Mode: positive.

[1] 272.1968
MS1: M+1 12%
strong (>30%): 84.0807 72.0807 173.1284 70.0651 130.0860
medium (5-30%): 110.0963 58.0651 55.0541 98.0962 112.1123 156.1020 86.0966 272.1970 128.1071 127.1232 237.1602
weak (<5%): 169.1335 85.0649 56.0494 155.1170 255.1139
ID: Ion C13H26N3O3+, likely [M+H]+ of C13H25N3O3; structure open. Retention time: 7.3 min. CE 50.
Peak formulas, by exact mass: 55.0541 C4H7+; 56.0494 C3H6N+; 58.0651 C3H8N+; 70.0651 C4H8N+; 72.0807 C4H10N+; 84.0807 C5H10N+; 85.0649 C5H9O+; 86.0966 C5H12N+; 98.0962 C6H12N+; 110.0963 C7H12N+; 112.1123 C7H14N+; 127.1232 C7H15N2+; 128.1071 C7H14NO+; 130.0860 C6H12NO2+; 156.1020 C8H14NO2+; 169.1335 C9H17N2O+; 173.1284 C8H17N2O2+ loss of C5H9NO; 237.1602 C13H21N2O2+ loss of H2O + NH3; 272.1970 precursor

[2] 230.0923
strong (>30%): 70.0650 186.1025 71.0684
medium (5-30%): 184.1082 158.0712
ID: Ion formula probably C12H12N3O2+. The spectrum may be mixed. Retention time: 7.3 min. CE 50.
Peak formulas, by exact mass: 70.0650 C4H8N+; 158.0712 C9H8N3+ loss of C3H4O2; 186.1025 C11H12N3+ loss of CO2

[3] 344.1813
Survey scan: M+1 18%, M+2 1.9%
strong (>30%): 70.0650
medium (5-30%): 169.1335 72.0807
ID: [M+H]+ of C15H25N3O6; probably Pro-Val-Glu, CC(C)C(NC(=O)C1CCCN1)C(=O)NC(CCC(=O)O)C(=O)O or a near isomer. Retention time: 7.3 min. CE 50.
Peak formulas, by exact mass: 70.0650 C4H8N+; 72.0807 C4H10N+; 169.1335 C9H17N2O+
Chance of each structure for C15H25N3O6 [M+H]+: Pro-Val-Glu, CC(C)C(NC(=O)C1CCCN1)C(=O)NC(CCC(=O)O)C(=O)O 73%; something else 27%

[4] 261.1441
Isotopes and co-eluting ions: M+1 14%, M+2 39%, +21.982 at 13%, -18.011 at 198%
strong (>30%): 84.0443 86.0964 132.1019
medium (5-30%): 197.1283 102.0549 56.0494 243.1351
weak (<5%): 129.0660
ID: Tentatively Glu-Leu, CC(C)CC(NC(=O)C(N)CCC(=O)O)C(=O)O or a related isomer (C11H20N2O5, [M+H]+). Class: Carboxylic acids and derivatives. Retention time: 7.3 min. CE 50.
Peak formulas, by exact mass: 56.0494 C3H6N+; 84.0443 C4H6NO+; 86.0964 C5H12N+; 102.0549 C4H8NO2+; 132.1019 C6H14NO2+; 197.1283 C10H17N2O2+ loss of CH2O2 + H2O
Chance of each structure for C11H20N2O5 [M+H]+: Glu-Leu, CC(C)CC(NC(=O)C(N)CCC(=O)O)C(=O)O 45%; glutamylisoleucine, CCC(C)C(NC(=O)C(N)CCC(=O)O)C(=O)O 4%; something else 51%

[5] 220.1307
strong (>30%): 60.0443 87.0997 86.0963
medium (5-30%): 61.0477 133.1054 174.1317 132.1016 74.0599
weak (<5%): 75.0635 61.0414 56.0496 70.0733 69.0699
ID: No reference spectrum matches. Formula: undetermined. Small ions: 132.1016 C6H14NO2+, 86.0963 C5H12N+, 74.0599 C3H8NO+, 60.0443 C2H6NO+. Often a marker: 86.0963 (leucine or isoleucine immonium); isomers are possible. The spectrum may be mixed. Retention time: 7.3 min. CE 50.

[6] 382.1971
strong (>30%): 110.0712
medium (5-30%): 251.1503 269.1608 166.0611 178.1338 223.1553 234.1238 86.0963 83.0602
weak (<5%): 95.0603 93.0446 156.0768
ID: Tentatively Thr-Val-Tyr, CC(C)C(NC(=O)C(N)C(C)O)C(=O)NC(Cc1ccc(O)cc1)C(=O)O or a related isomer (C18H27N3O6, [M+H]+). This scan alone may not settle the call. The spectrum may be mixed. Retention time: 7.3 min. CE 50.
Peak formulas, by exact mass: 83.0602 C4H7N2+; 86.0963 C5H12N+; 93.0446 C5H5N2+; 95.0603 C5H7N2+; 110.0712 C5H8N3+; 166.0611 C7H8N3O2+; 178.1338 C10H16N3+; 234.1238 C12H16N3O2+
Chance of each structure for C18H27N3O6 [M+H]+: Thr-Val-Tyr, CC(C)C(NC(=O)C(N)C(C)O)C(=O)NC(Cc1ccc(O)cc1)C(=O)O 32%; something else 68%

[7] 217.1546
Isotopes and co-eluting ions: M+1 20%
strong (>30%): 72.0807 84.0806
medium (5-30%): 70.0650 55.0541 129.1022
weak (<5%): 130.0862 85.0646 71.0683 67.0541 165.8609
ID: Ion C10H21N2O3+, likely [M+H]+ of C10H20N2O3; structure open. Retention time: 7.3 min. CE 50.
Peak formulas, by exact mass: 55.0541 C4H7+; 70.0650 C4H8N+; 72.0807 C4H10N+; 84.0806 C5H10N+; 129.1022 C6H13N2O+ loss of C4H8O2; 130.0862 C6H12NO2+ loss of C4H9NO
Chance of each structure for C10H20N2O3 [M+H]+: Valylvaline, CC(C)C(N)C(=O)NC(C(=O)O)C(C)C 12%; something else 88%

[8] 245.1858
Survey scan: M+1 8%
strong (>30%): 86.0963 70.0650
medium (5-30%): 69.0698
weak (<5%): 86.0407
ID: Tentatively H-Leu-Ile-OH, CCC(C)C(NC(=O)C(N)CC(C)C)C(=O)O or a related isomer (C12H24N2O3, [M+H]+). Retention time: 7.3 min. CE 50.
Peak formulas, by exact mass: 69.0698 C5H9+; 70.0650 C4H8N+; 86.0963 C5H12N+

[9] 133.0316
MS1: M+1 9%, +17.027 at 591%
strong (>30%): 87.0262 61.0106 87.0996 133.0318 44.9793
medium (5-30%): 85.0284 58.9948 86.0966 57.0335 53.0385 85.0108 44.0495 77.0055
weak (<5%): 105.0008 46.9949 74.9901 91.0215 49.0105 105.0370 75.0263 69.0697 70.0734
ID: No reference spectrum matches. Formula: undetermined. Mass differences fit CH2O2 to 87.0262, CH4S to 85.0284. Small ions: 85.0284 C4H5O2+, 57.0335 C3H5O+, 53.0385 C4H5+. Retention time: 7.3 min. CE 50.

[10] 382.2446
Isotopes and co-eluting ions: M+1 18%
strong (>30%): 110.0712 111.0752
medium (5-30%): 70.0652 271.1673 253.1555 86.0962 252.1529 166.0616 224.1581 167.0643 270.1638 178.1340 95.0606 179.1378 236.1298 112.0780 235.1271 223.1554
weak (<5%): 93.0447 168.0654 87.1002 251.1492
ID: Tentatively CCC(C)C(NC(=O)C(CC(C)C)NC(=O)C(N)Cc1cnc[nH]1)C(=O)O or a related isomer (C18H31N5O4, [M+H]+). Class: Polypeptides. Retention time: 7.3 min. CE 50.
Peak formulas, by exact mass: 70.0652 C4H8N+; 86.0962 C5H12N+; 93.0447 C5H5N2+; 95.0606 C5H7N2+; 110.0712 C5H8N3+; 166.0616 C7H8N3O2+; 168.0654 C8H10NO3+; 178.1340 C10H16N3+; 223.1554 C11H19N4O+; 251.1492 C12H19N4O2+; 271.1673 C16H21N3O+•

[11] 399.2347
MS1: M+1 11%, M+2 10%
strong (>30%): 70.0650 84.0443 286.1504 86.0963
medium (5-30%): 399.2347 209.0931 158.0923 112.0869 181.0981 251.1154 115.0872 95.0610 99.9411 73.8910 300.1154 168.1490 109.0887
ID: Tentatively Pyroglutamylisoleucylarginine, CCC(C)C(NC(=O)C1CCC(=O)N1)C(=O)NC(CCCN=C(N)N)C(=O)O or a related isomer (C17H30N6O5, [M+H]+). Retention time: 7.3 min. CE 50.
Peak formulas, by exact mass: 70.0650 C4H8N+; 84.0443 C4H6NO+; 86.0963 C5H12N+; 95.0610 C5H7N2+; 112.0869 C5H10N3+; 115.0872 C5H11N2O+; 158.0923 C6H12N3O2+; 168.1490 C9H18N3+; 286.1504 C11H20N5O4+; 399.2347 precursor

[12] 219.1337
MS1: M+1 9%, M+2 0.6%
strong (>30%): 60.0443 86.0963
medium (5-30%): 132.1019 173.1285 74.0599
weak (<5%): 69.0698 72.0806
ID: Ion C9H19N2O4+, likely [M+H]+ of C9H18N2O4; structure open. Class: Carboxylic acids and derivatives. Retention time: 7.3 min. CE 50.
Peak formulas, by exact mass: 60.0443 C2H6NO+; 69.0698 C5H9+; 74.0599 C3H8NO+; 86.0963 C5H12N+; 132.1019 C6H14NO2+ loss of C3H5NO2; 173.1285 C8H17N2O2+ loss of CH2O2
Chance of each structure for C9H18N2O4 [M+H]+: Serylleucine, CC(C)CC(NC(=O)C(N)CO)C(=O)O 30%; Ser-Ile, CCC(C)C(NC(=O)C(N)CO)C(=O)O 13%; something else 57%

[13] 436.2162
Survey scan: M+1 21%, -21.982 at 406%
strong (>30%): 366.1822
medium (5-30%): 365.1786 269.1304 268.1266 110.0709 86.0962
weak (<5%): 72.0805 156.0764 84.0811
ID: Ion formula probably C18H31N5NaO6+. This ion alone may not settle the call. Some main peaks are unassigned, so the spectrum may be mixed. Retention time: 7.3 min. CE 50.

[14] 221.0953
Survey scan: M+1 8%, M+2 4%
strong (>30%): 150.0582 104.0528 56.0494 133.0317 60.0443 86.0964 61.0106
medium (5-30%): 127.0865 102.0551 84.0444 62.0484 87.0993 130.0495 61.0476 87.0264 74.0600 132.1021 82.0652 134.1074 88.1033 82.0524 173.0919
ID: [M+H]+ of C8H16N2O3S; probably Alanyl-methionine, CSCCC(NC(=O)C(C)N)C(=O)O or a near isomer. Class: Carboxylic acids and derivatives. Retention time: 7.3 min. CE 50.
Peak formulas, by exact mass: 56.0494 C3H6N+; 60.0443 C2H6NO+; 61.0106 C2H5S+; 74.0600 C3H8NO+; 82.0652 C5H8N+; 84.0444 C4H6NO+; 86.0964 C5H12N+; 87.0264 C4H7S+; 102.0551 C4H8NO2+; 104.0528 C4H10NS+; 127.0865 C6H11N2O+ loss of C2H6O2S; 130.0495 C5H8NO3+ loss of C3H9NS; 132.1021 C6H14NO2+ loss of C2H3NOS; 133.0317 C5H9O2S+ loss of C3H8N2O; 150.0582 C5H12NO2S+ loss of C3H5NO; 173.0919 C7H13N2O3+ loss of CH4S
Chance of each structure for C8H16N2O3S [M+H]+: Alanyl-methionine, CSCCC(NC(=O)C(C)N)C(=O)O 74%; something else 26%

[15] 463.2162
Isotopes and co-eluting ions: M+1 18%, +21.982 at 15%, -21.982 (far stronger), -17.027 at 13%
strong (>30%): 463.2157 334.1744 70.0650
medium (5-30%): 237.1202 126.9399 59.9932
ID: Ion C20H32N4NaO7+, likely [M+Na]+ of C20H32N4O7; structure open. Class: Polypeptides. This scan alone may not settle the call. Retention time: 7.3 min. CE 50.
Peak formulas, by exact mass: 70.0650 C4H8N+; 237.1202 C10H18N2NaO3+; 463.2157 precursor
Chance of each structure for C20H32N4O7 [M+Na]+: CC(C)C(NC(=O)C1CCCN1)C(=O)N1CCCC1C(=O)NC(CCC(=O)O)C(=O)O (in silico) 5%; CC(C)C(N)C(=O)N1CCCC1C(=O)N1CCCC1C(=O)NC(CCC(=O)O)C(=O)O (in silico) 4%; CC(C)C(NC(=O)C1CCCN1C(=O)C(N)CCC(=O)O)C(=O)N1CCCC1C(=O)O (in silico) 3%; something else 88%

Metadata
Mass spectrometer: Thermo Orbitrap Exploris 240
Run type: pooled QC
Sample: material: Bacterial cells
Project: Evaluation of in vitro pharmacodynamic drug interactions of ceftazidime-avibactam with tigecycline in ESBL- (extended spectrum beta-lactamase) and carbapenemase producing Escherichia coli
